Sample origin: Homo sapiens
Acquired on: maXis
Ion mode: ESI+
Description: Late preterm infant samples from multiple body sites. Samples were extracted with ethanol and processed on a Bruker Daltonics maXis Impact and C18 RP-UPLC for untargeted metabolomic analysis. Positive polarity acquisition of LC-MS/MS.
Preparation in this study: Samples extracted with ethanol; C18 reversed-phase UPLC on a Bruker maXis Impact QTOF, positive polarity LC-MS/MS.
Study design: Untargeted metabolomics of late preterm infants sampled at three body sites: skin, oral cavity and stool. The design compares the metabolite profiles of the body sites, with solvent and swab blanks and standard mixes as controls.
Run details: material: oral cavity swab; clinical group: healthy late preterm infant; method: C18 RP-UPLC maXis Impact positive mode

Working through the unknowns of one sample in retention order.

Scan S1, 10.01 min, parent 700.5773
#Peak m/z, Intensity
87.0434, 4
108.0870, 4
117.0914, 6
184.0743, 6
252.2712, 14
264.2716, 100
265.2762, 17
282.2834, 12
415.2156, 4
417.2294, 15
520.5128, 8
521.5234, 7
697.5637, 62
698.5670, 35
Composition C40H78NO8+; not identified further. A better scan would help confirm this. Some main peaks are unassigned, so the spectrum may be mixed.

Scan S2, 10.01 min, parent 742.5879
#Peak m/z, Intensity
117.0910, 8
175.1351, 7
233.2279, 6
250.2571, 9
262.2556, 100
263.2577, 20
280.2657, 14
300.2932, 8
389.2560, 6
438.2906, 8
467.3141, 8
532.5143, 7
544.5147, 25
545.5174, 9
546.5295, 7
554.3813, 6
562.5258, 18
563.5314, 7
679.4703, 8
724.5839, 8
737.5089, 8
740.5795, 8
Tentative composition C42H80NO9+. A better scan would help confirm this. Some main peaks are unassigned, so the spectrum may be mixed.

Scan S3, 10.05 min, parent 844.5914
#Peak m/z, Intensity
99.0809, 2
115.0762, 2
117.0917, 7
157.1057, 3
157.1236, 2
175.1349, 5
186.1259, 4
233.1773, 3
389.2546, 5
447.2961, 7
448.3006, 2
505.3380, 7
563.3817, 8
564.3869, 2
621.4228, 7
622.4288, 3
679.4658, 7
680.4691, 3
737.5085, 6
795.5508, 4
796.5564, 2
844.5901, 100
Small ions: 157.1236 C9H17O2+, 117.0917 C6H13O2+, 115.0762 C6H11O2+, 99.0809 C6H11O+. No formula scored well. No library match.

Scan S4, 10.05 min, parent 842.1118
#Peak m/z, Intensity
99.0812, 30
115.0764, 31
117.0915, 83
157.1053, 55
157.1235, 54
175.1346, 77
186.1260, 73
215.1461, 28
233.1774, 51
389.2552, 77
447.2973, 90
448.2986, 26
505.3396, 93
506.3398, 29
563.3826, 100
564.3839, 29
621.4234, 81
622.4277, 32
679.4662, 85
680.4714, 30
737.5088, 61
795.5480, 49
Small ions: 157.1235 C9H17O2+, 117.0915 C6H13O2+, 115.0764 C6H11O2+, 99.0812 C6H11O+. No formula scored well. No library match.

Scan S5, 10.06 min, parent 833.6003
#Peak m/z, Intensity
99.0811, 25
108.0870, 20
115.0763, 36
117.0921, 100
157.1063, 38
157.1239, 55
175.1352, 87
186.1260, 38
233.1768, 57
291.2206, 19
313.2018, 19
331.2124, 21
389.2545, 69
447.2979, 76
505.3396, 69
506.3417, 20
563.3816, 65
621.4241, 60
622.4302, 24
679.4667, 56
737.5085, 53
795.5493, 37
Small ions: 117.0921 C6H13O2+, 115.0763 C6H11O2+, 99.0811 C6H11O+. No formula scored well. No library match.

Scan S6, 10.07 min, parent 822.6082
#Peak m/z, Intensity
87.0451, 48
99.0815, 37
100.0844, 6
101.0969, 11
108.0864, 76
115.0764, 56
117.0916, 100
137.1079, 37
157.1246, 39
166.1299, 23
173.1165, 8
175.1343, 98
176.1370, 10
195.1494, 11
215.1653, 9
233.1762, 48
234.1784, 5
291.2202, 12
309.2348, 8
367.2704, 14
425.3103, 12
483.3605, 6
Small ions: 137.1079 C8H13N2+, 117.0916 C6H13O2+, 115.0764 C6H11O2+, 101.0969 C6H13O+, 99.0815 C6H11O+, 87.0451 C4H7O2+. No formula scored well. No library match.

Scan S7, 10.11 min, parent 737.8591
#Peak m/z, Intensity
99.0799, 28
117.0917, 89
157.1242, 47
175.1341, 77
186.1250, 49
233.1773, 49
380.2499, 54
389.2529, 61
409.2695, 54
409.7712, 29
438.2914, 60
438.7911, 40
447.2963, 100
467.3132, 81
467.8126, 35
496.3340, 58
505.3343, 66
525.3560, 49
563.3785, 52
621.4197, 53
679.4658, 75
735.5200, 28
Small ions: 117.0917 C6H13O2+. No formula scored well. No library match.

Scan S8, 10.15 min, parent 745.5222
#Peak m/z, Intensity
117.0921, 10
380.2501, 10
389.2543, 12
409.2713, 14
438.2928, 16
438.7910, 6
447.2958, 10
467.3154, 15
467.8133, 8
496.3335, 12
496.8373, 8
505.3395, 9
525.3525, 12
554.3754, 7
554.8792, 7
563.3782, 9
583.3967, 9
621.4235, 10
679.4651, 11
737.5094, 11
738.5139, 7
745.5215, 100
Small ions: 117.0921 C6H13O2+. No formula scored well. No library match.

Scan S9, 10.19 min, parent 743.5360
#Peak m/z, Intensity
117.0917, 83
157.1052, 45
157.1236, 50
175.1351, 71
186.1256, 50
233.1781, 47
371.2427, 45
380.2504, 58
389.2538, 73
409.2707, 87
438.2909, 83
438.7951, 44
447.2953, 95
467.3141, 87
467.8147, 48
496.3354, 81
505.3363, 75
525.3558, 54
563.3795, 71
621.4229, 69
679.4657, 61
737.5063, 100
Small ions: 157.1236 C9H17O2+, 117.0917 C6H13O2+. No formula scored well. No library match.

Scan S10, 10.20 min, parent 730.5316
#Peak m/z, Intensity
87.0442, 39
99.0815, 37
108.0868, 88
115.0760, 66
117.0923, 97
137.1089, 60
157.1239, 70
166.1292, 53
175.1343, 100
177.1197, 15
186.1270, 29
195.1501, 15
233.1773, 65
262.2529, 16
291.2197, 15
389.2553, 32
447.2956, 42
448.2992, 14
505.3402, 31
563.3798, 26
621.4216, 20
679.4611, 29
Small ions: 115.0760 C6H11O2+, 99.0815 C6H11O+, 87.0442 C4H7O2+. No formula scored well. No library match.

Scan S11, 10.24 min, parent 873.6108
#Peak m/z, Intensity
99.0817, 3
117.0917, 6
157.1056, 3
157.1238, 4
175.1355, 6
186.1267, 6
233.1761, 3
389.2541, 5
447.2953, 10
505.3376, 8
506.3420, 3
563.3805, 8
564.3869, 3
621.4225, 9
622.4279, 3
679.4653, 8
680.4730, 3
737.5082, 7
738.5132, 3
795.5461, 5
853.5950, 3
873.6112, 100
Small ions: 117.0917 C6H13O2+. No formula scored well. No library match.

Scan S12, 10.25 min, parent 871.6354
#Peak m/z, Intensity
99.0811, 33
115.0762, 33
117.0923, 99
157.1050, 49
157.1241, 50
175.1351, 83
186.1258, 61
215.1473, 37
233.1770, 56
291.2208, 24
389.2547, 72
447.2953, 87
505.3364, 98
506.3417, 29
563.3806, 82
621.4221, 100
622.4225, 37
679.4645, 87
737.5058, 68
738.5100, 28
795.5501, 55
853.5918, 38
Small ions: 115.0762 C6H11O2+, 99.0811 C6H11O+. No formula scored well. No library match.

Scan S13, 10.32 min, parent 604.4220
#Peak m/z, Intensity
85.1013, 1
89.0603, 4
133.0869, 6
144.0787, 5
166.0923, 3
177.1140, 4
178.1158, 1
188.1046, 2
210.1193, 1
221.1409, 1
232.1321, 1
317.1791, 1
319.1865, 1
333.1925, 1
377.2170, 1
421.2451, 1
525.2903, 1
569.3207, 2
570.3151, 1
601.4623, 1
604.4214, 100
Small ions: 133.0869 C6H13O3+, 89.0603 C4H9O2+, 85.1013 C6H13+. Possible markers: 133.0869 (polyethylene glycol unit), 89.0603 (polyethylene glycol unit). No formula scored well. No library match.

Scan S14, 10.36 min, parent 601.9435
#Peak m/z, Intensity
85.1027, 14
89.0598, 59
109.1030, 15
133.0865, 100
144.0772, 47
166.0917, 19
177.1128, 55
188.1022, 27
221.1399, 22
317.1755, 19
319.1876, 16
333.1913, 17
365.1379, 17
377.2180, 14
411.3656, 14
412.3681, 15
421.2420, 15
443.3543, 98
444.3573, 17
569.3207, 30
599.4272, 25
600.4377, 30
Small ions: 144.0772 C5H10N3O2+, 133.0865 C6H13O3+, 89.0598 C4H9O2+. Possible markers: 133.0865 (polyethylene glycol unit), 89.0598 (polyethylene glycol unit). No formula scored well. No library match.

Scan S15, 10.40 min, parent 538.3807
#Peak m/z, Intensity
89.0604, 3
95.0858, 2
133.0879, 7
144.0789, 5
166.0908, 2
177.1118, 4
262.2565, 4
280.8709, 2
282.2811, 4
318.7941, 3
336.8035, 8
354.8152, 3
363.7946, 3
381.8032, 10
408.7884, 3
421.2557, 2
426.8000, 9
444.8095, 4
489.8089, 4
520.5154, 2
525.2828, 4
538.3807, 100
Small ions: 95.0858 C7H11+, 89.0604 C4H9O2+. Possible markers: 89.0604 (polyethylene glycol unit). No formula scored well. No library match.

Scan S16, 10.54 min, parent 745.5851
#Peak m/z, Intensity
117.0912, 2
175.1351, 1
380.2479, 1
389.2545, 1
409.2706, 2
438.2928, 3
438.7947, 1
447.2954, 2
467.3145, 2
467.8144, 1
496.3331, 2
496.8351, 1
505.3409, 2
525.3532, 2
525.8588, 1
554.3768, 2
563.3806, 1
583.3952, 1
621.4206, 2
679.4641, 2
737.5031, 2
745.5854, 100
Tentative composition C40H82NaO10+. This ion alone may not settle the call.

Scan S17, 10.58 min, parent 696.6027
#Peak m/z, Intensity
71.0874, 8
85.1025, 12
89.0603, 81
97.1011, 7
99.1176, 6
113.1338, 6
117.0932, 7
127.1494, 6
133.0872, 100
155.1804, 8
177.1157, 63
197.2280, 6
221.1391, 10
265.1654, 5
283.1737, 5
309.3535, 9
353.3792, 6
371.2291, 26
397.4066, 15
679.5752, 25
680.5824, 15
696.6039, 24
Tentative composition C38H82NO9+. Class: Organooxygen compounds. Confidence 0.90.
Peaks:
696.6039 = precursor
679.5752 = C38H79O9+
371.2291 = C16H35O9+
353.3792 = C24H49O+
309.3535 = C22H45+
265.1654 = C12H25O6+
177.1157 = C11H15NO+•
155.1804 = C11H23+
127.1494 = C9H19+
113.1338 = C8H17+
99.1176 = C7H15+
97.1011 = C7H13+

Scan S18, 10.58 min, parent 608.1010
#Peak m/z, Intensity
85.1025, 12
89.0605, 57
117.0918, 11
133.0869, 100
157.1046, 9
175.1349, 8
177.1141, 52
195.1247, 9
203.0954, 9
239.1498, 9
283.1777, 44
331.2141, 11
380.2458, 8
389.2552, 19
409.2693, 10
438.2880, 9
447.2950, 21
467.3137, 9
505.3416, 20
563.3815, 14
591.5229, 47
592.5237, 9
Small ions: 133.0869 C6H13O3+, 117.0918 C6H13O2+, 89.0605 C4H9O2+. Possible markers: 133.0869 (polyethylene glycol unit), 89.0605 (polyethylene glycol unit). No formula scored well. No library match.

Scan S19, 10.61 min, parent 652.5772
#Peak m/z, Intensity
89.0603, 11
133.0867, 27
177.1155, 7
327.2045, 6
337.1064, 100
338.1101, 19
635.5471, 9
Likely formula C36H74O8 ([M+NH4]+, ion C36H78NO8+).

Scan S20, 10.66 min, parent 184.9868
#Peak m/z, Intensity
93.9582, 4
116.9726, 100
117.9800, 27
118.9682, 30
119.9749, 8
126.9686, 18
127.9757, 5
Reads as inorganic or metal-containing ion. Confidence 0.80.

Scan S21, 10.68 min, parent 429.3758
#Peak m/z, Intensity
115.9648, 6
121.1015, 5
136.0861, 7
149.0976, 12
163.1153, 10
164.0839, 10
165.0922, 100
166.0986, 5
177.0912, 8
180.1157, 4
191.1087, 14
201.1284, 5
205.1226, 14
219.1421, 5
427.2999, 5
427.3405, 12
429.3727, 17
Likely formula C29H48O2 ([M+H]+, ion C29H49O2+). Class: Prenol lipids. Confidence 0.71.
Structure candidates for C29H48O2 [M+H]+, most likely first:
C=C(C)CCCC(C)CCCC(C)CCCC1(C)CCc2c(C)c(O)c(C)c(C)c2O1 (0.30)
C=C(C)C(CCC(C)CCCC(C)C)CCC1(C)CCc2c(C)c(O)c(C)c(C)c2O1 (0.03)
not listed (0.67)
Peaks:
429.3727 = precursor
205.1226 = C13H17O2+
201.1284 = C14H17O+
177.0912 = C11H13O2+
165.0922 = C10H13O2+
164.0839 = C10H12O2+•
149.0976 = C10H13O+
121.1015 = C9H13+

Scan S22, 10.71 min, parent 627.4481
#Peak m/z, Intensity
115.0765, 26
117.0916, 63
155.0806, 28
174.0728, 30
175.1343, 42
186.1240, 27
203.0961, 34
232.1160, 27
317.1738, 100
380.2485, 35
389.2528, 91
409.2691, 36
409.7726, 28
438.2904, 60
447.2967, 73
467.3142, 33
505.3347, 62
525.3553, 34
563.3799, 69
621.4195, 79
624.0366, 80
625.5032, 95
Small ions: 117.0916 C6H13O2+, 115.0765 C6H11O2+. No formula scored well. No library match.
